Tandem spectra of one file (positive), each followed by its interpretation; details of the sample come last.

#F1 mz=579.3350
67.0544[1] [C5H7+]
71.0495[1]
73.0286[4] [C3H5O2+]
73.0651[2] [C4H9O+]
79.0544[2] [C6H7+]
80.0545[1]
81.0702[1]
87.0442[6] [C4H7O2+]
89.0597[21] [C4H9O2+]
91.0542[1]
93.0697[1]
95.0853[1]
97.0646[1] [C6H9O+]
102.0676[1]
103.0388[1]
105.0700[1]
107.0856[1]
117.0905[1] [C6H13O2+]
121.0750[1]
133.0858[10]
145.1010[1]
177.1123[3] [C8H17O4+]
185.1324[1]
188.1016[1]
199.1269[1]
215.1271[1]
463.2495[1]
579.3350[100] [C28H51O12+ (precursor)]
Annotation: [M+H]+ of C28H50O12; best candidate, uncertain: OCCOCCOCCOCCOCCOCCOCCOCCOCCOCCOCCOc1ccccc1. Confidence 0.69. It comes off at 272 s.
Structure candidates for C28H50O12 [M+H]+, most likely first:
  OCCOCCOCCOCCOCCOCCOCCOCCOCCOCCOCCOc1ccccc1, p=69%
  not listed, p=31%

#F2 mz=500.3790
57.0339[9] [C3H5O+]
59.0495[100] [C3H7O+]
60.0529[1]
99.0804[2]
101.0960[2]
115.0753[5] [C6H11O2+]
117.0909[38] [C6H13O2+]
175.1328[14] [C9H19O3+]
233.1745[5] [C12H25O4+]
291.2163[1]
447.3469[2]
Annotation: Likely PPG (8), CC(O)COC(C)COC(C)COC(C)COC(C)COC(C)COC(C)COC(C)CO (C24H50O9, [M+NH4]+). Class: Organooxygen compounds. Confidence 0.72. It comes off at 272 s.
Structure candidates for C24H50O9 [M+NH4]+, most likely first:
  PPG (8), CC(O)COC(C)COC(C)COC(C)COC(C)COC(C)COC(C)COC(C)CO, p=72%
  CC(O)COC(C)COC(C)COC(C)COCC(C)OCC(C)OCC(C)OCC(C)O, p=6%
  not listed, p=22%

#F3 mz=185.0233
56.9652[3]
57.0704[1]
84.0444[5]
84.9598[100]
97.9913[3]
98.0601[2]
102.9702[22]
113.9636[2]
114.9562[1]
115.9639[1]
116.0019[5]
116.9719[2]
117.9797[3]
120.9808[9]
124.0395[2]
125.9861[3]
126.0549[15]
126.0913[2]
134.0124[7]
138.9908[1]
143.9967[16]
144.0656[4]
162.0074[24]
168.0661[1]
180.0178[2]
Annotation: Probably not a sample metabolite as such: calcium adduct ion, CaC5H9N2O3+. Confidence 0.93. It comes off at 274 s.

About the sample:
Species: Homo sapiens
Acquired on: Q Exactive
Study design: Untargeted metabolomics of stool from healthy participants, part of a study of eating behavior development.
This injection: method: C18 RP-UHPLC, Q Exactive, positive mode; material: stool; clinical group: healthy; extract: ethanol-water (9:1)
Project: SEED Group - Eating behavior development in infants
